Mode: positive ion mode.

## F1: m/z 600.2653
159.0819 8
187.0733 4
249.1115 100 <C14H17O4+>
250.1154 21
267.1233 41
268.1236 5
Result: [M+NH4]+ of C28H38O13; a weak lead is Lyoniresinol 9'-glucoside, COc1cc(C2c3c(cc(OC)c(O)c3OC)CC(CO)C2COC2OC(CO)C(O)C(O)C2O)cc(OC)c1O or something close to it. This ion alone may not settle the call. It comes off at 153 s.

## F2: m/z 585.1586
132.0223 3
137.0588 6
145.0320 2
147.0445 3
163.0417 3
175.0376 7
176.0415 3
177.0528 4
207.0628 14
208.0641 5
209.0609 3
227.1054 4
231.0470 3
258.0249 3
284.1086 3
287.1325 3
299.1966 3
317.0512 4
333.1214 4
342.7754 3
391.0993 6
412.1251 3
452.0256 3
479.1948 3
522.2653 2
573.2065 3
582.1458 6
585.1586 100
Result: Ion formula probably C27H30NaO13+. This ion alone may not settle the call. It comes off at 202 s.

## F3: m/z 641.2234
147.0454 7
175.0381 21 <C10H7O3+>
177.0539 6 <C10H9O3+>
207.0645 100 <C11H11O4+>
208.0668 10
325.1004 4
369.1161 20 <C17H21O9+>
Result: Ion formula probably C33H37O13+. It comes off at 169 s.

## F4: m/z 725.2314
271.0600 100 <C15H11O5+>
272.0622 15
579.1756 14
580.1713 6
725.2261 33 <precursor>
Result: [M+H]+ of C33H40O18; a weak lead is Ligustroflavone, CC1OC(OCC2OC(Oc3cc(O)c4c(=O)cc(-c5ccc(O)cc5)oc4c3)C(OC3OC(C)C(O)C(O)C3O)C(O)C2O)C(O)C(O)C1O or something close to it. A better scan would help confirm this. It comes off at 157 s.
Candidates for C33H40O18 [M+H]+, with the chance of each: Ligustroflavone, CC1OC(OCC2OC(Oc3cc(O)c4c(=O)cc(-c5ccc(O)cc5)oc4c3)C(OC3OC(C)C(O)C(O)C3O)C(O)C2O)C(O)C(O)C1O, p=38%; CC1OC(OC2C(CO)OC(Oc3cc(O)c4c(=O)cc(-c5ccc(O)cc5)oc4c3)C(OC3OC(C)C(O)C(O)C3O)C2O)C(O)C(O)C1O, p=3%; not listed, p=59%

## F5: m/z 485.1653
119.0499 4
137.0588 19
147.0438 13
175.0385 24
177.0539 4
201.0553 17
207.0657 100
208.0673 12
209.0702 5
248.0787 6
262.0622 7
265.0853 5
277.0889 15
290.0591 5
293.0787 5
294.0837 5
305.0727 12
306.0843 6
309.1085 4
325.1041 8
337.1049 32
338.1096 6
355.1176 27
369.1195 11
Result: The ion is C22H29O12+. It comes off at 168 s.

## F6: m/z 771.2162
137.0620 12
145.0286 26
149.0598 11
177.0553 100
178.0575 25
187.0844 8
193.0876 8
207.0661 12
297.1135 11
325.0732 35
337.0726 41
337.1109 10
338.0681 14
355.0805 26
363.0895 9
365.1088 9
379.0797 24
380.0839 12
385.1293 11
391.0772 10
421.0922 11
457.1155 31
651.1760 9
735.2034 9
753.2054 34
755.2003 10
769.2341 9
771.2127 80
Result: Ion formula probably C37H39O18+. A better scan would help confirm this. It comes off at 194 s.

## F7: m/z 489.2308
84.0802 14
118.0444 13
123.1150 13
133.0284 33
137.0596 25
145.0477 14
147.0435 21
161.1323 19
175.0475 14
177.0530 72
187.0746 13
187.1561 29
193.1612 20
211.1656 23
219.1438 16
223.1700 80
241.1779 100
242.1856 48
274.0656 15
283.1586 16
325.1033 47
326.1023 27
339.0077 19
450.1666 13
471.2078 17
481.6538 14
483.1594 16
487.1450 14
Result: Low-mass fragments fit 161.1323 C12H17+, 137.0596 C8H9O2+, 84.0802 C5H10N+. It comes off at 197 s.

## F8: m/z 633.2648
117.0334 6 <C8H5O+>
121.1117 7
133.0267 7
145.0271 11 <C9H5O2+>
167.0692 8 <C9H11O3+>
175.0393 17 <C10H7O3+>
177.0541 83 <C10H9O3+>
178.0601 8
207.0652 38 <C11H11O4+>
208.0673 19
209.0808 12 <C11H13O4+>
219.1028 5
248.1205 6
265.1555 14
265.8705 8
266.1655 5
299.1183 5
315.1149 6
325.0686 5 <C18H13O6+>
327.1234 6
331.1088 5
369.1161 10 <C17H21O9+>
373.1316 16 <C13H25O12+>
413.1160 6
436.1623 5
453.2164 5 <C29H29N2O3+ (loss of C2H12O9)>
619.2788 5
633.2650 100 <precursor>
Result: Likely formula C31H40N2O12 ([M+H]+, ion C31H41N2O12+). A better scan would help confirm this. It comes off at 147 s.

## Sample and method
Organism or sample type: Citrus sinensis
Instrument: maXis 4G
Preparation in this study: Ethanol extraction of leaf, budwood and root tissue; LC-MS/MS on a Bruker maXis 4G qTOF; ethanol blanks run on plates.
Run details: extract: ethanol; genotype: rootstock 897 (Cleo x Flying Dragon Trifoliate); material: Budwood; disease rating: 1; strain: Ruby Red scion; setting: orchard grove
Study: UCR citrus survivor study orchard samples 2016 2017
